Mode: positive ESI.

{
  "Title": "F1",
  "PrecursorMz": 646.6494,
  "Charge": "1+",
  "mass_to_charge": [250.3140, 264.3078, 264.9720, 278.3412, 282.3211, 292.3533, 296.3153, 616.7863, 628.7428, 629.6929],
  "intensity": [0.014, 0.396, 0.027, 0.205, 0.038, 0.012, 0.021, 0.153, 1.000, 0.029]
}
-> Ion formula C43H84NO2+; adduct and structure open. A better scan would help confirm this. Much of the strong signal is not assigned to this ion. Retention 3995 s.

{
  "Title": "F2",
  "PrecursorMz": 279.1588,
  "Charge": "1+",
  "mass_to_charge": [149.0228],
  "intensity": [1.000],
  "label": ["C8H5O3+"]
}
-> Likely formula C16H22O4 ([M+H]+, ion C16H23O4+). A better scan would help confirm this. Retention 3993 s.
Chance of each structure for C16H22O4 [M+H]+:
Dibutyl phthalate, CCCCOC(=O)c1ccccc1C(=O)OCCCC (30%)
Diisobutyl phthalate, CC(C)COC(=O)c1ccccc1C(=O)OCC(C)C (6%)
MEHP, CCCCC(CC)COC(=O)c1ccccc1C(=O)O (4%)
none of these (60%)

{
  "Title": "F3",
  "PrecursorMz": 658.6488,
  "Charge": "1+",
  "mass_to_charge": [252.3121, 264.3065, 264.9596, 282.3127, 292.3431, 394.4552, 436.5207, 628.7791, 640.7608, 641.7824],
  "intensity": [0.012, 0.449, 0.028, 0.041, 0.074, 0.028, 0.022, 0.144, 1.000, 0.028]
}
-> Ion formula C44H84NO2+; adduct and structure open. A better scan would help confirm this. Much of the strong signal is not assigned to this ion. Retention 3948 s.

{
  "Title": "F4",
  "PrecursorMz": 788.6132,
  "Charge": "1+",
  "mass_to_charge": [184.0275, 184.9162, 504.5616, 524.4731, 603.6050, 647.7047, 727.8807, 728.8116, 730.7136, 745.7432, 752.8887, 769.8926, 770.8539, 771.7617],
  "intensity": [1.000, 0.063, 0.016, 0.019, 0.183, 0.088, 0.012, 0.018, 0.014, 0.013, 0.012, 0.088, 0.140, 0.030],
  "label": ["", "", "", "", "C41H79O2+", "", "", "", "", "", "", "", "", ""]
}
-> Best ion formula, uncertain: C44H87NO8P+. Retention 4004 s.

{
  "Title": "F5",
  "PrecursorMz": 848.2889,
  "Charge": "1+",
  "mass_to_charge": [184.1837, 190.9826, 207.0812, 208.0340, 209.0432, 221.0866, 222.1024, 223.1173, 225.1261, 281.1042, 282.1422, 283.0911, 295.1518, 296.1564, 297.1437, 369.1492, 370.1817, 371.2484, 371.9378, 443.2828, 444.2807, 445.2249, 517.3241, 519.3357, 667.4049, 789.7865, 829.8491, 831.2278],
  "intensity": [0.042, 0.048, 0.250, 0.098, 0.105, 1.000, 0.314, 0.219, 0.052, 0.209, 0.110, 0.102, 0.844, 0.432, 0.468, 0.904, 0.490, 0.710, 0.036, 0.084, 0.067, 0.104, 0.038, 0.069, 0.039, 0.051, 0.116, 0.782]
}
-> Likely siloxane background ion. A better scan would help confirm this. Retention 3985 s.

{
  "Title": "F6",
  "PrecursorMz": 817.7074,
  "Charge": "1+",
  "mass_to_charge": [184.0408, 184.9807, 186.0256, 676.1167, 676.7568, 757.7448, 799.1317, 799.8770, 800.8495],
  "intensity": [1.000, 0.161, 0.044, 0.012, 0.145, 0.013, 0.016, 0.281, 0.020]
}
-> Best ion formula, uncertain: C47H96N2O6P+. The selected precursor is its M+2 isotope peak. Retention 3954 s.

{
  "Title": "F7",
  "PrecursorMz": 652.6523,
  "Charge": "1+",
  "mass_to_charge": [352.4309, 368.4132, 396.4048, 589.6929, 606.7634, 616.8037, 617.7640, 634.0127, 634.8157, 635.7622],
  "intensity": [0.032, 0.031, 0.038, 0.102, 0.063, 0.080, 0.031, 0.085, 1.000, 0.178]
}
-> Likely inorganic or metal-containing ion. A better scan would help confirm this. Retention 3950 s.

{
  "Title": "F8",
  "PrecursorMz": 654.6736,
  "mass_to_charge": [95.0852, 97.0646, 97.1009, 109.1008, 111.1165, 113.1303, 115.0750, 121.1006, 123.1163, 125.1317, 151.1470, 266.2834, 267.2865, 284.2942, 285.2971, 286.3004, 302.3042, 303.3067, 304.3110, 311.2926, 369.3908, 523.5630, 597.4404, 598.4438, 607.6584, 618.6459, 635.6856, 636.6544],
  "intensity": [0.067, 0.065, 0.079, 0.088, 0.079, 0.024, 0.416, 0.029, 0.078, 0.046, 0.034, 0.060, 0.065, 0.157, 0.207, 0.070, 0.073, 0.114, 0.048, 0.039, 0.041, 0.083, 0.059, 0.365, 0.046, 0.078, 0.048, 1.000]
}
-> Best ion formula, uncertain: C42H88NO3+. Retention 3996 s.

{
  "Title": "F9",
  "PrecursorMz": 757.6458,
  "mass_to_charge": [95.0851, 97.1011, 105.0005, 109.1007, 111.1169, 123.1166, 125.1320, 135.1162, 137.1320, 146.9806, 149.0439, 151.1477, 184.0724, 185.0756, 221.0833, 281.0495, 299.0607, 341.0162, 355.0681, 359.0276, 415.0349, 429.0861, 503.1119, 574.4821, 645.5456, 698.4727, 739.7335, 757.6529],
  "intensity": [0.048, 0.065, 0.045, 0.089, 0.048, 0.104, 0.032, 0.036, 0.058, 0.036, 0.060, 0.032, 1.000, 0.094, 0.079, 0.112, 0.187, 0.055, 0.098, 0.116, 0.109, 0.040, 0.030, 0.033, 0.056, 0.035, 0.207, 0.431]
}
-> Fragments with one fitting formula: 137.1320 C10H17+, 123.1166 C9H15+, 109.1007 C8H13+, 97.1011 C7H13+. No confident formula. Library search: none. Retention 3963 s.

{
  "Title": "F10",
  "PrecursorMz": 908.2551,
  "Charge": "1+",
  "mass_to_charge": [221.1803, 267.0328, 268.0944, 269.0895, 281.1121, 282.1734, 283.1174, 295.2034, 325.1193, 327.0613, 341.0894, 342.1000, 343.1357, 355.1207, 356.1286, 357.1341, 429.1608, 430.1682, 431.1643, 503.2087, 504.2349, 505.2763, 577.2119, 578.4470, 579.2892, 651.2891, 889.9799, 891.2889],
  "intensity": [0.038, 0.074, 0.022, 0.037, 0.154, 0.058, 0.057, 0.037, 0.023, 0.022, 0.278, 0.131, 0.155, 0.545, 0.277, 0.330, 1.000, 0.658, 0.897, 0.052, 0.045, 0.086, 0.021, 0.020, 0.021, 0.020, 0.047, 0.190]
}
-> Likely siloxane background ion. A better scan would help confirm this. Retention 3980 s.

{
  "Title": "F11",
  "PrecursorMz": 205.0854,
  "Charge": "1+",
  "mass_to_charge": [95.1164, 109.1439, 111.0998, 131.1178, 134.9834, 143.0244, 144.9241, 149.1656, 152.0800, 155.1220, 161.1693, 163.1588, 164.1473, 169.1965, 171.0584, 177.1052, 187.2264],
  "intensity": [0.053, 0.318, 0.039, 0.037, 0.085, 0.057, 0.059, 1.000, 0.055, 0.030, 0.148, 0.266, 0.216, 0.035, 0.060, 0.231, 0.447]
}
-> Ion formula C12H13O3+; adduct and structure open. A better scan would help confirm this. Much of the strong signal is not assigned to this ion. Retention 4000 s.

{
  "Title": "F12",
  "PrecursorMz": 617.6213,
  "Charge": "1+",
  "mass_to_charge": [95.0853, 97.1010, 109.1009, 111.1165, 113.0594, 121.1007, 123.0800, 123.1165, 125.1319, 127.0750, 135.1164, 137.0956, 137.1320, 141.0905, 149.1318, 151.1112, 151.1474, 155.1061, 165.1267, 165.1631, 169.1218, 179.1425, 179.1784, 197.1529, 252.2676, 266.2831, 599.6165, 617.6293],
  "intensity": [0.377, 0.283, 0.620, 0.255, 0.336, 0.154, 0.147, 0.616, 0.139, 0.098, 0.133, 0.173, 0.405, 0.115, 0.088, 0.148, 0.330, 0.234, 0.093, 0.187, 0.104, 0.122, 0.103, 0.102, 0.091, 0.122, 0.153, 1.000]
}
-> Formula candidates: C42H81O2+ (92% of fragment height). Under C42H81O2+: fragment formulas: 197.1529 C12H21O2+, 179.1784 C13H23+, 179.1425 C12H19O+, 169.1218 C10H17O2+, 165.1631 C12H21+, 165.1267 C11H17O+, 155.1061 C9H15O2+, 151.1474 C11H19+, 151.1112 C10H15O+, 149.1318 C11H17+, 141.0905 C8H13O2+, 137.1320 C10H17+, 137.0956 C9H13O+, 135.1164 C10H15+, 127.0750 C7H11O2+, 125.1319 C9H17+, 123.1165 C9H15+, 123.0800 C8H11O+, 121.1007 C9H13+, 113.0594 C6H9O2+, 111.1165 C8H15+, 109.1009 C8H13+, 97.1010 C7H13+, 95.0853 C7H11+. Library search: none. Retention 3998 s.

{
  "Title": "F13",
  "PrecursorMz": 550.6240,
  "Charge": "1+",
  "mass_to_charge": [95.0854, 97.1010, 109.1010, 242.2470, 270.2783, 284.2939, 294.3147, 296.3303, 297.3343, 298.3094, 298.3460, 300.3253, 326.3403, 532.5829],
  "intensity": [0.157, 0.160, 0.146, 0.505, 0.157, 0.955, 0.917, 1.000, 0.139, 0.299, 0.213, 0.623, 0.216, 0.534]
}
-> Fragments with one fitting formula: 109.1010 C8H13+, 97.1010 C7H13+, 95.0854 C7H11+. No confident formula. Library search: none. Retention 3990 s.

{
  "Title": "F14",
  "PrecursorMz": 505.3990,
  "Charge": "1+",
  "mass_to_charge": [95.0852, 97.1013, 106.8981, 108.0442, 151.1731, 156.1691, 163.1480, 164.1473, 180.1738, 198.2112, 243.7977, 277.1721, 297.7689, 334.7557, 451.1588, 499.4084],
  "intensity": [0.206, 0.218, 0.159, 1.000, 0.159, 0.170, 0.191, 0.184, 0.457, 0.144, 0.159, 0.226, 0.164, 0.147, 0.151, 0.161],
  "label": ["C7H11+", "C7H13+", "", "C6H6NO+", "", "", "C12H19+", "", "C12H22N+", "", "", "", "", "", "", ""]
}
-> Best ion formula, uncertain: C30H53N2O4+. A better scan would help confirm this. Retention 4005 s.

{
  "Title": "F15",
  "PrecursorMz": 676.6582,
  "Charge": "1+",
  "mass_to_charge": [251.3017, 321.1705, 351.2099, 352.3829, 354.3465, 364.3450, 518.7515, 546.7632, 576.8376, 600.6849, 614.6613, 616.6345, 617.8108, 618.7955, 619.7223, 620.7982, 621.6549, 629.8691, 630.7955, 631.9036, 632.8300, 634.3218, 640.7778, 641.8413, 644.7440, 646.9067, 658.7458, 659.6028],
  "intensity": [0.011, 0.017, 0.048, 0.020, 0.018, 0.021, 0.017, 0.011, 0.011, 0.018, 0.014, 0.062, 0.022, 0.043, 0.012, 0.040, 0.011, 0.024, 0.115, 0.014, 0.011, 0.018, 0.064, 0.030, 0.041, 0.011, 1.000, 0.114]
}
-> Ion formula C44H86NO3+; adduct and structure open. A better scan would help confirm this. Retention 3959 s.

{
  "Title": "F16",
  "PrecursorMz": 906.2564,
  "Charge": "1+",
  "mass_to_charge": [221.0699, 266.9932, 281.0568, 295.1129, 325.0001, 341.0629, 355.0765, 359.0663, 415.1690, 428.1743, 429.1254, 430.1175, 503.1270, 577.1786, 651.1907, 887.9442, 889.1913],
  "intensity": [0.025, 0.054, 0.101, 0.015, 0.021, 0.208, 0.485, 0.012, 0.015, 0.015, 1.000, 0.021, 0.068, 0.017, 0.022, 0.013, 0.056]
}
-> Likely siloxane background ion. A better scan would help confirm this. Retention 3980 s.

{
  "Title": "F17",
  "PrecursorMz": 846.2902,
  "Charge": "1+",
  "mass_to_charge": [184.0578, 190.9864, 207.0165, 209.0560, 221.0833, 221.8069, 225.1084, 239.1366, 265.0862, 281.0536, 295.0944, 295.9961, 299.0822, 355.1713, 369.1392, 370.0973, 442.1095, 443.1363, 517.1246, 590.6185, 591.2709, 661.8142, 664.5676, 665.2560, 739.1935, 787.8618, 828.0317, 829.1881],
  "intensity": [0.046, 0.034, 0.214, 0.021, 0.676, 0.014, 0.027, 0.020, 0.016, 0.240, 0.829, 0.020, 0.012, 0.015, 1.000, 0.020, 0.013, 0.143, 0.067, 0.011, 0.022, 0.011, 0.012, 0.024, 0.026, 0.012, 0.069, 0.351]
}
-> Likely siloxane background ion. A better scan would help confirm this. Retention 3984 s.

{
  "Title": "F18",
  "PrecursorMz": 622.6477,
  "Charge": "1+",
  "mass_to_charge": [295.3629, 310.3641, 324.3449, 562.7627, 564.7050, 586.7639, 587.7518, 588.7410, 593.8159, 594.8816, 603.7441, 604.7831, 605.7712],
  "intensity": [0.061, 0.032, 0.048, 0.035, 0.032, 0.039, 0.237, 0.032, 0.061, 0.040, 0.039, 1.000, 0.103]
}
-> Likely inorganic or metal-containing ion. Retention 3977 s.

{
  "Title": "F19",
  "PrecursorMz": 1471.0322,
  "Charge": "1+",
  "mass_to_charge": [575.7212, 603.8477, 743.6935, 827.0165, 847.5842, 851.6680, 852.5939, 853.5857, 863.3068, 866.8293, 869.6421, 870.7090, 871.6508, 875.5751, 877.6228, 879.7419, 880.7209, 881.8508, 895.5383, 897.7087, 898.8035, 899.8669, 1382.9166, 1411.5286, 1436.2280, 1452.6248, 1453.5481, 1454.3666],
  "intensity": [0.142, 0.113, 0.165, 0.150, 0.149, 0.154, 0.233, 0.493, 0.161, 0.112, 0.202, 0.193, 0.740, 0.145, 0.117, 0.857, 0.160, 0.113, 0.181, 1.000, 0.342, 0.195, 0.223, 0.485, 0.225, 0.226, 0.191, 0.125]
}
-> Best ion formula, uncertain: C81H150NO17P2+. Another ion of the same compound would help confirm this. Much of the strong signal is not assigned to this ion. Retention 3971 s.

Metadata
Organism or sample type: Homo sapiens
Instrument: LTQ Orbitrap Velos
Method: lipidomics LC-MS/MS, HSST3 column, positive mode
Material: primary lung fibroblasts
Time: 12 h
Treatment: mock infection (control)
Data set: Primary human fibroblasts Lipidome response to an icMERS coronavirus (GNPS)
